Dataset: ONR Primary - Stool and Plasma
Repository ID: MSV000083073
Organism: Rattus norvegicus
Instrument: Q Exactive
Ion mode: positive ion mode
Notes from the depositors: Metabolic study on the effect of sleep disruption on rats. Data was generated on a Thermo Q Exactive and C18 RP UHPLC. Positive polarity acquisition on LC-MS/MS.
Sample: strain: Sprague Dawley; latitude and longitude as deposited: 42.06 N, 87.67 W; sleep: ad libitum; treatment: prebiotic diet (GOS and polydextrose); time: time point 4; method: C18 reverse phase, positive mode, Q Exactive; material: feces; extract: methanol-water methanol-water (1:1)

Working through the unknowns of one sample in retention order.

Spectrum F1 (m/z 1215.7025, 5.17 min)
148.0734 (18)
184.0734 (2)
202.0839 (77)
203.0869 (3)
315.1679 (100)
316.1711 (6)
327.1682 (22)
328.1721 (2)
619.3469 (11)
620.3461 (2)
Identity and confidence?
Best ion formula, uncertain: C66H96N8NaO12+. Class: Tetrapyrroles and derivatives.
Peak formulas, by exact mass: 148.0734: C7H11NNaO+
Chance of each structure for C33H48N4O6 [2M+Na]+: Stercobilinogen, CCC1C(=O)NC(Cc2[nH]c(Cc3[nH]c(CC4NC(=O)C(C)C4CC)c(C)c3CCC(=O)O)c(CCC(=O)O)c2C)C1C, p=30%; something else, p=70%

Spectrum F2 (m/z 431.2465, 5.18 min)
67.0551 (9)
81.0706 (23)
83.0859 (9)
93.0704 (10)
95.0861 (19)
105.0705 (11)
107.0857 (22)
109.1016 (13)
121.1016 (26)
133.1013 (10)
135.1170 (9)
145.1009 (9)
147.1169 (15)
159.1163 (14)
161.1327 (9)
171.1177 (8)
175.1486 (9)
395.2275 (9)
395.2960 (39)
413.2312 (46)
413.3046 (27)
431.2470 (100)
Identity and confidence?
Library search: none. No confident formula. Neutral losses: 2 H2O to 395.2275. Small ions: 161.1327 C12H17+, 147.1169 C11H15+, 135.1170 C10H15+, 133.1013 C10H13+, 121.1016 C9H13+, 109.1016 C8H13+, 107.0857 C8H11+, 105.0705 C8H9+, 95.0861 C7H11+, 93.0704 C7H9+, 83.0859 C6H11+.

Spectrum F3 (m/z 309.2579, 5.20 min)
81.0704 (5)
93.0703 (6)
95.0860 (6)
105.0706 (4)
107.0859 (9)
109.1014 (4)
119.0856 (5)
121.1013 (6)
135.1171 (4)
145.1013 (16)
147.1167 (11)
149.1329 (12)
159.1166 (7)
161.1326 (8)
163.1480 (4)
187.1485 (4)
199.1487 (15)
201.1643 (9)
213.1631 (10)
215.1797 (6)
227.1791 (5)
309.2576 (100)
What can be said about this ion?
C23H33+; most likely C23H36O2 as [M+H-2H2O]+. No structure assigned. Class: Steroids and steroid derivatives.
Peak formulas, by exact mass: 309.2576: C23H33+ (precursor); 227.1791: C17H23+ (loss of C6H10); 215.1797: C16H23+ (loss of C7H10); 201.1643: C15H21+; 199.1487: C15H19+; 187.1485: C14H19+; 163.1480: C12H19+; 161.1326: C12H17+; 159.1166: C12H15+; 149.1329: C11H17+; 147.1167: C11H15+; 145.1013: C11H13+; 135.1171: C10H15+; 121.1013: C9H13+; 119.0856: C9H11+; 109.1014: C8H13+; 107.0859: C8H11+; 105.0706: C8H9+; 95.0860: C7H11+; 93.0703: C7H9+; 81.0704: C6H9+

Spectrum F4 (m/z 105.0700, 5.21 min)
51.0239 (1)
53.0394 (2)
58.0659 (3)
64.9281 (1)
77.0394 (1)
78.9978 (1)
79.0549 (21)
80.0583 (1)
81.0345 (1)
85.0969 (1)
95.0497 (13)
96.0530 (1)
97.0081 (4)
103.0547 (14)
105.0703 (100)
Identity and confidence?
The ion is C8H9+.

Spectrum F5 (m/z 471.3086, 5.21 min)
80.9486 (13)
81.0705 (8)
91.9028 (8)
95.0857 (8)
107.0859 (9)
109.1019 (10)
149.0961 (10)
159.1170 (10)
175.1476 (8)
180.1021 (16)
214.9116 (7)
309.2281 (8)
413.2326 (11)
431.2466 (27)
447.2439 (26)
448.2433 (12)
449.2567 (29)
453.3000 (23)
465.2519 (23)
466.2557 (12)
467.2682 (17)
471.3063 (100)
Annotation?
Best ion formula, uncertain: C27H44NaO5+. A better scan would help confirm this. Much of the strong signal is not assigned to this ion.

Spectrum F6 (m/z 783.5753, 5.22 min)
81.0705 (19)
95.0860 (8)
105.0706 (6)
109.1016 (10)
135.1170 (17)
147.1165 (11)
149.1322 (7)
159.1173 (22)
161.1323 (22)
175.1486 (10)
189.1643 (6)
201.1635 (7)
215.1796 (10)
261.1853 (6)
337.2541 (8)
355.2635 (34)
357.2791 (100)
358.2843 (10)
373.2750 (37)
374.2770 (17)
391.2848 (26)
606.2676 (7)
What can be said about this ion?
Best ion formula, uncertain: C48H79O8+. The call may need more than this one scan.
Peak formulas, by exact mass: 391.2848: C24H39O4+; 373.2750: C24H37O3+; 357.2791: C24H37O2+; 355.2635: C24H35O2+; 337.2541: C24H33O+; 261.1853: C17H25O2+; 215.1796: C16H23+; 201.1635: C15H21+; 189.1643: C14H21+; 175.1486: C13H19+; 161.1323: C12H17+; 159.1173: C12H15+; 149.1322: C11H17+; 147.1165: C11H15+; 135.1170: C10H15+; 109.1016: C8H13+; 105.0706: C8H9+; 95.0860: C7H11+; 81.0705: C6H9+
Chance of each structure for C48H78O8 [M+H]+: CC(CCC(=O)O)C1CCC2C3C(O)CC4CC(OC(=O)CCC(C)C5CCC6C7C(O)CC8CC(O)CCC8(C)C7CC(O)C56C)CCC4(C)C3CCC12C, p=19%; CC(CCC(=O)OC1CCC2(C)C(C1)CC(O)C1C2CC(O)C2(C)C(C(C)CCC(=O)O)CCC12)C1CCC2C3CCC4CC(O)CCC4(C)C3CC(O)C12C, p=10%; CC(CCC(=O)OC(=O)CCC(C)C1CCC2C3C(O)CC4CC(O)CCC4(C)C3CC(O)C12C)C1CCC2C3C(O)CC4CC(O)CCC4(C)C3CCC12C, p=7%; CC(CCC(=O)OC1CCC2(C)C(C1)CC(O)C1C2CC(O)C2(C)C(C(C)CCC(=O)O)CCC12)C1CCC2C3C(O)CC4CC(O)CCC4(C)C3CCC12C, p=6%; something else, p=58%

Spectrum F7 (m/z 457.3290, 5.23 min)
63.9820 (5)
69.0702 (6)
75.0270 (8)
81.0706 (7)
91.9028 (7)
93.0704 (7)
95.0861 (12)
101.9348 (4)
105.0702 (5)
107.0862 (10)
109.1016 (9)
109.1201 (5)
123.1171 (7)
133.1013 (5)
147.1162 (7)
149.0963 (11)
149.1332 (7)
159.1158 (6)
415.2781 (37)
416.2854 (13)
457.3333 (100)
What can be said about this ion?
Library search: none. No confident formula. Small ions: 149.1332 C11H17+, 149.0963 C10H13O+, 133.1013 C10H13+, 123.1171 C9H15+, 109.1016 C8H13+, 107.0862 C8H11+, 105.0702 C8H9+, 95.0861 C7H11+, 93.0704 C7H9+, 69.0702 C5H9+.

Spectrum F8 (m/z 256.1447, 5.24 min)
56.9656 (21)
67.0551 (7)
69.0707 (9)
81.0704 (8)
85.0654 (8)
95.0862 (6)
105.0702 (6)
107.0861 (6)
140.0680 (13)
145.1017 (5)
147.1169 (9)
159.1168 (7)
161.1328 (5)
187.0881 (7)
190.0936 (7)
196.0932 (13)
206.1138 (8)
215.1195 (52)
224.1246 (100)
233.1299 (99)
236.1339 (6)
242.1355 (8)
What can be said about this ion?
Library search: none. No confident formula. Small ions: 161.1328 C12H17+, 159.1168 C12H15+, 147.1169 C11H15+, 145.1017 C11H13+, 107.0861 C8H11+, 105.0702 C8H9+, 95.0862 C7H11+, 81.0704 C6H9+.

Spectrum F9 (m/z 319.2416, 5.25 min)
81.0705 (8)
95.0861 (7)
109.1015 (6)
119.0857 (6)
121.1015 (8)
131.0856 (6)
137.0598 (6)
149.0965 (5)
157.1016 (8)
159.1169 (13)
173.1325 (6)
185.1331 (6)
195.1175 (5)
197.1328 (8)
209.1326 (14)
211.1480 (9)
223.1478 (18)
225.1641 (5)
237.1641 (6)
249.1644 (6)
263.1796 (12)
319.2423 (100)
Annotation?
Best ion formula, uncertain: C24H31+.
Peak formulas, by exact mass: 319.2423: C24H31+ (precursor); 263.1796: C20H23+ (loss of C4H8); 249.1644: C19H21+ (loss of C5H10); 237.1641: C18H21+ (loss of C6H10); 225.1641: C17H21+ (loss of C7H10); 223.1478: C17H19+ (loss of C7H12); 211.1480: C16H19+; 209.1326: C16H17+; 197.1328: C15H17+; 195.1175: C15H15+; 185.1331: C14H17+; 173.1325: C13H17+; 159.1169: C12H15+; 157.1016: C12H13+; 131.0856: C10H11+; 121.1015: C9H13+; 119.0857: C9H11+; 109.1015: C8H13+; 95.0861: C7H11+; 81.0705: C6H9+

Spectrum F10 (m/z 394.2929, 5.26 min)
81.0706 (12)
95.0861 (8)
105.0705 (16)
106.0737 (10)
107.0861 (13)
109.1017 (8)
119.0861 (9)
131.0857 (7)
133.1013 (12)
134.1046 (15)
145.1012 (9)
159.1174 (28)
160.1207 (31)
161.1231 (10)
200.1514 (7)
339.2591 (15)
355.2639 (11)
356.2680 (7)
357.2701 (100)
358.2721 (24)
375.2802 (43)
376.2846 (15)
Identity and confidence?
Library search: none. No confident formula. Small ions: 159.1174 C12H15+, 145.1012 C11H13+, 133.1013 C10H13+, 131.0857 C10H11+, 119.0861 C9H11+, 109.1017 C8H13+, 107.0861 C8H11+, 105.0705 C8H9+, 95.0861 C7H11+.

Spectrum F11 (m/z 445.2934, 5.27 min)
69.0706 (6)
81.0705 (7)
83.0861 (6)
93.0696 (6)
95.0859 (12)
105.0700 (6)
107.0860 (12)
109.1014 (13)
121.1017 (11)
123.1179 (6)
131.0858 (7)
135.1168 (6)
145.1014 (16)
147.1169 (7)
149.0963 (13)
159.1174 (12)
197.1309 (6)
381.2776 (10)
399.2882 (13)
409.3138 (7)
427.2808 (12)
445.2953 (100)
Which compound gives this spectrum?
Best ion formula, uncertain: C27H41O5+.
Peak formulas, by exact mass: 445.2953: C27H41O5+ (precursor); 159.1174: C12H15+; 149.0963: C10H13O+; 147.1169: C11H15+; 145.1014: C11H13+; 135.1168: C10H15+; 131.0858: C10H11+; 123.1179: C9H15+; 121.1017: C9H13+; 109.1014: C8H13+; 107.0860: C8H11+; 105.0700: C8H9+; 95.0859: C7H11+; 93.0696: C7H9+; 83.0861: C6H11+; 81.0705: C6H9+; 69.0706: C5H9+

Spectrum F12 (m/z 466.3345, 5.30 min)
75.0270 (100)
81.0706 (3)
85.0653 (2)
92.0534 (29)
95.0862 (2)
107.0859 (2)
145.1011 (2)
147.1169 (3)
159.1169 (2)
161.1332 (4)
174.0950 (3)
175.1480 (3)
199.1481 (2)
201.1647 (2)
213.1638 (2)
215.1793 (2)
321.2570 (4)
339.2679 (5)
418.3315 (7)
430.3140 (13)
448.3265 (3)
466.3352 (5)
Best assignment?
Tentatively CSCCNC(=O)CCC(C)C1CCC2C3CCC4CC(O)CCC4(C)C3CC(O)C12C or a related isomer (C27H47NO3S, [M+H]+). Class: Steroids and steroid derivatives.
Peak formulas, by exact mass: 466.3352: C27H48NO3S+ (precursor); 430.3140: C27H44NOS+ (loss of 2 H2O); 418.3315: C26H44NO3+ (loss of CH4S); 92.0534: C3H10NS+; 75.0270: C3H7S+
Chance of each structure for C27H47NO3S [M+H]+: CSCCNC(=O)CCC(C)C1CCC2C3CCC4CC(O)CCC4(C)C3CC(O)C12C, p=31%; CSCCNC(=O)CCC(C)C1CCC2C3C(O)CC4CC(O)CCC4(C)C3CCC12C, p=19%; something else, p=50%

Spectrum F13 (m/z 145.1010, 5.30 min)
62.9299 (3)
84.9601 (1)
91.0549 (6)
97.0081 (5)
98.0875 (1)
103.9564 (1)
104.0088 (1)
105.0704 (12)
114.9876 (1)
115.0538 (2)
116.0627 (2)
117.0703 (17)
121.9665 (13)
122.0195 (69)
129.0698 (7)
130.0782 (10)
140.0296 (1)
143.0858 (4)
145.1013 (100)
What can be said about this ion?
The ion is C11H13+.

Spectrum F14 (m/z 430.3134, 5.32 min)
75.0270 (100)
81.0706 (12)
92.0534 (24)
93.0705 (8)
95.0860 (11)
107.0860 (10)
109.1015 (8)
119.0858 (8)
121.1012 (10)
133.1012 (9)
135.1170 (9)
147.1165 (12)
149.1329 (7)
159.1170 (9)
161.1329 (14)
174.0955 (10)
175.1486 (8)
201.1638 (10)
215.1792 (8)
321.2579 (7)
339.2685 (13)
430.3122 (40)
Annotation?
C27H44NOS+; most likely C27H47NO3S as [M+H-2H2O]+. No structure assigned.
Peak formulas, by exact mass: 430.3122: C27H44NOS+ (precursor); 339.2685: C24H35O+ (loss of C3H9NS); 321.2579: C24H33+; 215.1792: C16H23+; 201.1638: C15H21+; 175.1486: C13H19+; 174.0955: C8H16NOS+; 161.1329: C12H17+; 159.1170: C12H15+; 149.1329: C11H17+; 147.1165: C11H15+; 135.1170: C10H15+; 133.1012: C10H13+; 121.1012: C9H13+; 119.0858: C9H11+; 109.1015: C8H13+; 107.0860: C8H11+; 95.0860: C7H11+; 93.0705: C7H9+; 92.0534: C3H10NS+; 81.0706: C6H9+; 75.0270: C3H7S+
Chance of each structure for C27H47NO3S [M+H-2H2O]+: CSCCNC(=O)CCC(C)C1CCC2C3C(O)CC4CC(O)CCC4(C)C3CCC12C, p=24%; CSCCNC(=O)CCC(C)C1CCC2C3CC(O)C4CC(O)CCC4(C)C3CCC12C (in silico), p=11%; CSCCNC(=O)CCC(C)C1CCC2C3CCC4CC(O)CCC4(C)C3CC(O)C12C, p=4%; something else, p=61%

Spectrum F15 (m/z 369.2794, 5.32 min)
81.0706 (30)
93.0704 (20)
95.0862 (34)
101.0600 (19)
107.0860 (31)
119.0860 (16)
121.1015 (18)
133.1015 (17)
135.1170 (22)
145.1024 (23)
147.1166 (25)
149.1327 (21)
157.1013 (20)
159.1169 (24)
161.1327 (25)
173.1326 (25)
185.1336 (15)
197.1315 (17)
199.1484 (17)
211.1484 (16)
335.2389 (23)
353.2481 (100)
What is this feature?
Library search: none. Formula candidates: C25H37O2+ 0.29. Small ions: 173.1326 C13H17+, 161.1327 C12H17+, 159.1169 C12H15+, 157.1013 C12H13+, 149.1327 C11H17+, 135.1170 C10H15+, 133.1015 C10H13+, 121.1015 C9H13+, 119.0860 C9H11+, 107.0860 C8H11+, 101.0600 C5H9O2+, 95.0862 C7H11+, 93.0704 C7H9+.
